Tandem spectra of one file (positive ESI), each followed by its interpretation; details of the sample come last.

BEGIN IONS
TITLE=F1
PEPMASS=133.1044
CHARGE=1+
62.9901 3
75.0263 3
77.0420 21 C3H9S+ (C4H8 lost)
81.0005 5
87.0625 5
89.0019 6
93.0367 13
96.9952 3
98.0073 3
99.0032 3
100.0112 2
105.0732 100 C5H13S+ (C2H4 lost)
121.0683 3
122.0195 7
123.0837 3
133.1044 8 precursor
END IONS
Ion C7H17S+, likely [M+H]+ of C7H16S; structure open. Class: Thiols. Observed at 2.7 min.
Possible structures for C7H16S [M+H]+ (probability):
Heptane-1-thiol, CCCCCCCS: 26%
something else: 74%

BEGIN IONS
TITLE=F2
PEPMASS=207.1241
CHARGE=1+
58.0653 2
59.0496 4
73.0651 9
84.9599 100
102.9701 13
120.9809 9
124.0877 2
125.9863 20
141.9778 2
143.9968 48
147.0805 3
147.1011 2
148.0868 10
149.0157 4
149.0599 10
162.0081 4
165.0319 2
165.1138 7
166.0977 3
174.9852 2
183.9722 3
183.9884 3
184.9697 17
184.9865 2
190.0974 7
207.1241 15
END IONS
Ion formula probably C10H15N4O+. The call may need more than this one scan. Some main peaks are unassigned, so the spectrum may be mixed. Observed at 2.8 min.

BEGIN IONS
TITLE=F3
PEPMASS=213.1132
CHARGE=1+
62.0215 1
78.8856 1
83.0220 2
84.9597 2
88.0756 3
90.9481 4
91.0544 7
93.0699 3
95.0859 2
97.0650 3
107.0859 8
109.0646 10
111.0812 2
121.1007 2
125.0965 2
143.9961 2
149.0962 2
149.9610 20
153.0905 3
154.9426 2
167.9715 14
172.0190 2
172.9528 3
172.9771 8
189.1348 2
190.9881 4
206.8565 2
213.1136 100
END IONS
Mass differences fit CH2O2 + H2O to 149.0962. No confident formula. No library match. Observed at 2.8 min.

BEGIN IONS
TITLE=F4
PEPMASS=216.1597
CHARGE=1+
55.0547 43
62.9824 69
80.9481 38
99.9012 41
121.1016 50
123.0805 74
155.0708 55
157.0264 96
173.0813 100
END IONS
Ion formula probably C11H22NO3+. Observed at 2.9 min.

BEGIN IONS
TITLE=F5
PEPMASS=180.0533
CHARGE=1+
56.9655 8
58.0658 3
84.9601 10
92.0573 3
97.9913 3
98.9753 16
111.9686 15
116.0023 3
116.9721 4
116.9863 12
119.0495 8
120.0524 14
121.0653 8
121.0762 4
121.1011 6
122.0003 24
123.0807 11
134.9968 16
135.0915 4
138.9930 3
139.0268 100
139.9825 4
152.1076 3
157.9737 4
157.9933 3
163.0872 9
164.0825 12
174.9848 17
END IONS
Probably not a sample metabolite as such: calcium adduct ion, CaC2H12N4O3+. Observed at 2.9 min.

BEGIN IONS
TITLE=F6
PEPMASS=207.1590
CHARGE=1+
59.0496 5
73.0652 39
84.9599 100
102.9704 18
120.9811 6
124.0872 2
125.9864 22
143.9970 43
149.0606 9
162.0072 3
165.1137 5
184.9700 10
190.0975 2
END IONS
Ion C10H23O4+, likely [M+H]+ of C10H22O4; structure open. Some main peaks are unassigned, so the spectrum may be mixed. Observed at 3.0 min.

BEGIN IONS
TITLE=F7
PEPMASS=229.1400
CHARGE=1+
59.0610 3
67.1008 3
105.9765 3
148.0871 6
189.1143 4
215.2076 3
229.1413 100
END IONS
Ion formula probably C10H22NaO4+. Another ion of the same compound would help confirm this. Observed at 3.0 min.

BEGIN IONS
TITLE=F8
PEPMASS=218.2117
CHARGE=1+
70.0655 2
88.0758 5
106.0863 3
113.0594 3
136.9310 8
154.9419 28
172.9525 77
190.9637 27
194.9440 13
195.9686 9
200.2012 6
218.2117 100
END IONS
The ion is C12H28NO2+. Some main peaks are unassigned, so the spectrum may be mixed. Observed at 3.1 min.

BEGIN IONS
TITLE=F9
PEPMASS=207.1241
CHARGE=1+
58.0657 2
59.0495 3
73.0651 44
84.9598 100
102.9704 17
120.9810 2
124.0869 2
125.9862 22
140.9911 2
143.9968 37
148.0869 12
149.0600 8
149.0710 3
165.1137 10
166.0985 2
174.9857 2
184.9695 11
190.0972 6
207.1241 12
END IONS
Ion formula probably C10H15N4O+. The call may need more than this one scan. Some main peaks are unassigned, so the spectrum may be mixed. Observed at 3.1 min.

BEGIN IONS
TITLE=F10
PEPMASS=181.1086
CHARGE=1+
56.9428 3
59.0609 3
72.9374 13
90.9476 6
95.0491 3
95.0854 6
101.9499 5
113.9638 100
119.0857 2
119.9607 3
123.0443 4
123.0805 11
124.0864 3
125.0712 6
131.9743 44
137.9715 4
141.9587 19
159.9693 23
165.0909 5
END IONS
No confident formula. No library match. Observed at 3.1 min.

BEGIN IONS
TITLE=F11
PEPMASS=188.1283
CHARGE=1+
51.8938 9
55.0548 11 C4H7+
59.0203 11
69.0704 14 C5H9+
72.0450 12
83.0859 16 C6H11+
84.9598 15
86.0602 25
88.9529 17
107.0857 14 C8H11+ (CH7NO3 lost)
111.0808 100 C7H11O+ (C2H7NO2 lost)
113.1256 11
120.9663 14
121.9734 12
125.0960 99 C8H13O+ (CH5NO2 lost)
137.9872 15
142.1235 13
148.0885 14
153.0915 72 C9H13O2+ (H2O + NH3 lost)
164.0300 58
164.9837 100
165.9821 59
END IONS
The ion is C9H18NO3+. Observed at 3.2 min.

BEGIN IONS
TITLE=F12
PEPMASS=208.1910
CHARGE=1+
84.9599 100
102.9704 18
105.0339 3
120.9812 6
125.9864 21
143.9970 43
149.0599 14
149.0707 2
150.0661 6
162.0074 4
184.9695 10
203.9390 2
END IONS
Ion formula probably C10H26NO3+. The call may need more than this one scan. Some main peaks are unassigned, so the spectrum may be mixed. Observed at 3.2 min.

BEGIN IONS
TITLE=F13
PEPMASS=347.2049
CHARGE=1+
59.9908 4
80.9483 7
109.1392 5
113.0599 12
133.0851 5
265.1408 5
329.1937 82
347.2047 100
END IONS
Mass differences fit H2O to 329.1937. No confident formula. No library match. Observed at 3.2 min.

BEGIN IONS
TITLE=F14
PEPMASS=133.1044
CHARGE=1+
59.0316 2
62.9901 3
75.0264 3
77.0420 23 C3H9S+ (C4H8 lost)
81.0005 4
87.0625 5
89.0020 6
93.0367 12
96.9954 3
98.0073 3
99.0031 2
105.0731 100 C5H13S+ (C2H4 lost)
121.0680 4
122.0191 5
133.1043 7 precursor
END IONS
Ion C7H17S+, likely [M+H]+ of C7H16S; structure open. Class: Thiols. Observed at 3.3 min.
Possible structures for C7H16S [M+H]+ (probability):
Heptane-1-thiol, CCCCCCCS: 26%
something else: 74%

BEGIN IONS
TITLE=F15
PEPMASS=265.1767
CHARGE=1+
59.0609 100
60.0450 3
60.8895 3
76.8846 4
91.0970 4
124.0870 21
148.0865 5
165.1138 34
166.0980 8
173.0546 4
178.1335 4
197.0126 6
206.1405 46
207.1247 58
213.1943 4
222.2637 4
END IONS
No confident formula. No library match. Observed at 3.3 min.

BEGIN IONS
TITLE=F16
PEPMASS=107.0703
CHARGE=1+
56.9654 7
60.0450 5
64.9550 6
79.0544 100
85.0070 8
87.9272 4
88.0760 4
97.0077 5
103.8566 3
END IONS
Ion C4H11O3+, likely [M+H]+ of C4H10O3; structure open. Some main peaks are unassigned, so the spectrum may be mixed. Observed at 3.3 min.

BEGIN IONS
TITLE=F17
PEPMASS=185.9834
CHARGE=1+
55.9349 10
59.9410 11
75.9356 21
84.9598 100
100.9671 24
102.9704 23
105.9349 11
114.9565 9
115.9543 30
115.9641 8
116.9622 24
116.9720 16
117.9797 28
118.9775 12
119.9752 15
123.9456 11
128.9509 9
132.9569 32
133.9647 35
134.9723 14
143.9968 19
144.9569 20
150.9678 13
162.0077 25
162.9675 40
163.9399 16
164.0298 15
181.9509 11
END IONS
Reads as inorganic or metal-containing ion. Observed at 3.4 min.

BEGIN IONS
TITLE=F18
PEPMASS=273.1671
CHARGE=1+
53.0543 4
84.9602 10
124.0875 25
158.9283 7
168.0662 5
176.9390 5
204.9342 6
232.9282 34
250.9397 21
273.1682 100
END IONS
Reads as inorganic or metal-containing ion. Observed at 3.4 min.

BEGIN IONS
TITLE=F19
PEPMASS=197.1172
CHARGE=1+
59.0608 4
93.0699 17 C7H9+
95.0854 6 C7H11+
105.0707 4 C8H9+ (C3H8O3 lost)
107.0856 24 C8H11+ (C3H6O3 lost)
109.0647 4 C7H9O+ (C4H8O2 lost)
109.1011 4 C8H13+ (C3H4O3 lost)
111.9846 5
113.9636 8
116.9681 7
117.9716 5
121.0648 4 C8H9O+ (C3H8O2 lost)
126.9547 6
132.9587 7
133.1012 30 C10H13+ (CH2O2 + H2O lost)
135.1170 51 C10H15+ (CH2O3 lost)
137.0608 5 C8H9O2+ (C3H8O lost)
137.0706 5
137.0967 6 C9H13O+ (C2H4O2 lost)
144.9660 5
155.9743 23
161.0964 23 C11H13O+ (2 H2O lost)
172.9520 15
173.9846 5
174.9851 17
179.1070 82 C11H15O2+ (H2O lost)
180.1110 5
197.1172 100 precursor
END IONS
Likely Loliolide, CC1(C)CC(O)CC2(C)OC(=O)C=C12 (C11H16O3, [M+H]+). Class: Benzofurans. Observed at 3.5 min.
Possible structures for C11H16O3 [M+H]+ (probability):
Loliolide, CC1(C)CC(O)CC2(C)OC(=O)C=C12: 81%
something else: 19%

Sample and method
MS platform: Q-Exactive plus
Sample: run type: blank
Dataset: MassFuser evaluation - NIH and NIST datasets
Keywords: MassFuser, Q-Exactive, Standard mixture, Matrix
